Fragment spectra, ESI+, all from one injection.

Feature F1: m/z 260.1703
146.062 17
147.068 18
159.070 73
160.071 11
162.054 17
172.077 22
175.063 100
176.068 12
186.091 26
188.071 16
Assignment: Probably not a sample metabolite as such: calcium adduct ion, CaC15H26N+. Retention time: 3.7 min.

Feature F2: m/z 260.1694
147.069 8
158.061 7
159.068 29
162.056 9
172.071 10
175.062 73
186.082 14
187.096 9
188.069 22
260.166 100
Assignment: Probably not a sample metabolite as such: calcium adduct ion, CaC15H26N+. This scan alone may not settle the call. Retention time: 3.4 min.

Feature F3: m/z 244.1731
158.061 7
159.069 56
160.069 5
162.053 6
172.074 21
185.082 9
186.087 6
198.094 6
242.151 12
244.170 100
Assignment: [M+H]+ of C16H21NO, probably HHQ, CCCCCCCc1cc(=O)c2ccccc2[nH]1. Retention time: 3.7 min.
Candidates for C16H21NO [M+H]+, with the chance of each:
- HHQ, CCCCCCCc1cc(=O)c2ccccc2[nH]1 85%
- none of these 15%
Assigned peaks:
- 158.061: C10H8NO+ (*Cc1cc(=O)c2ccccc2[nH]1)
- 244.170: C16H22NO+ (precursor)

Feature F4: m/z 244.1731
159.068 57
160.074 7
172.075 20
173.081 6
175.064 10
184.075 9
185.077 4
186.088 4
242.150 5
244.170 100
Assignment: Likely formula C16H21NO ([M+H]+, ion C16H22NO+). Likely class: Quinolines and derivatives. This scan alone may not settle the call. Retention time: 3.9 min.
Candidates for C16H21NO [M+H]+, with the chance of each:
- HHQ, CCCCCCCc1cc(=O)c2ccccc2[nH]1 11%
- 2-(5-methylhexyl)-1H-quinolin-4-one, CC(C)CCCCc1cc(=O)c2ccccc2[nH]1 4%
- none of these 85%
Assigned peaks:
- 160.074: C10H10NO+ loss of C6H12
- 172.075: C11H10NO+ loss of C5H12
- 244.170: C16H22NO+ (precursor)

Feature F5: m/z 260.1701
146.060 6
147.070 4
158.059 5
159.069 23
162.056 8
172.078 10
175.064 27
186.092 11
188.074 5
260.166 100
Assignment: Probably not a sample metabolite as such: calcium adduct ion, CaC15H26N+. Retention time: 3.9 min.

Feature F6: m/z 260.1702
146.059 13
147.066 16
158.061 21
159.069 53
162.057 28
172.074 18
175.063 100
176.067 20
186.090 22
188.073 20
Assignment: Probably not a sample metabolite as such: calcium adduct ion, CaC15H26N+. Retention time: 3.7 min.

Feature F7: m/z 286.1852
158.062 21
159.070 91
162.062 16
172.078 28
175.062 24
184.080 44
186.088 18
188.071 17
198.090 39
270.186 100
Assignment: Likely formula C18H23NO2 ([M+H]+, ion C18H24NO2+). Retention time: 3.8 min.

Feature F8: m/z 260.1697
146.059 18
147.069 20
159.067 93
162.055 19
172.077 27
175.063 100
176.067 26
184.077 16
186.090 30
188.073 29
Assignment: Probably not a sample metabolite as such: calcium adduct ion, CaC15H26N+. Retention time: 3.7 min.

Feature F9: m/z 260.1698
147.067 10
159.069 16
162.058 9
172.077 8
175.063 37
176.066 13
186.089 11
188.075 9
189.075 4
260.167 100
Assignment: Probably not a sample metabolite as such: calcium adduct ion, CaC15H26N+. Retention time: 3.6 min.

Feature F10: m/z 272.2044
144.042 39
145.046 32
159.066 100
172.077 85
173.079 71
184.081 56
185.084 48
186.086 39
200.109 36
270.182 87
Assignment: Tentative composition C18H26NO+. This scan alone may not settle the call. Retention time: 3.5 min.

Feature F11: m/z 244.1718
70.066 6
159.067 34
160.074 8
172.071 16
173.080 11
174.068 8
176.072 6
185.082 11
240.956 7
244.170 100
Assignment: Likely formula C16H21NO ([M+H]+, ion C16H22NO+). Retention time: 3.7 min.

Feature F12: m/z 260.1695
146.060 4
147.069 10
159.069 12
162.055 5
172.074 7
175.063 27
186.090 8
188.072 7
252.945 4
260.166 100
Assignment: Probably not a sample metabolite as such: calcium adduct ion, CaC15H26N+. Retention time: 3.5 min.

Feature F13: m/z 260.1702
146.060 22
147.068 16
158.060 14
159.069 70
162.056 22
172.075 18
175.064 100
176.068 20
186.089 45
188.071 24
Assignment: Probably not a sample metabolite as such: calcium adduct ion, CaC15H26N+. Retention time: 3.9 min.

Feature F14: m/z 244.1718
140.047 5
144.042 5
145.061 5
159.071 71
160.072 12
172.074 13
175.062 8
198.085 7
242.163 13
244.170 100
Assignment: Tentative composition C16H22NO+. This scan alone may not settle the call. Retention time: 3.7 min.

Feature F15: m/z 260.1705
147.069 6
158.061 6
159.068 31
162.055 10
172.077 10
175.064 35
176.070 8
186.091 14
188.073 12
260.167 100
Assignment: Probably not a sample metabolite as such: calcium adduct ion, CaC15H26N+. Retention time: 3.8 min.

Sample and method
Organism: Pseudomonas aeruginosa
Instrument: microTOF LC
Study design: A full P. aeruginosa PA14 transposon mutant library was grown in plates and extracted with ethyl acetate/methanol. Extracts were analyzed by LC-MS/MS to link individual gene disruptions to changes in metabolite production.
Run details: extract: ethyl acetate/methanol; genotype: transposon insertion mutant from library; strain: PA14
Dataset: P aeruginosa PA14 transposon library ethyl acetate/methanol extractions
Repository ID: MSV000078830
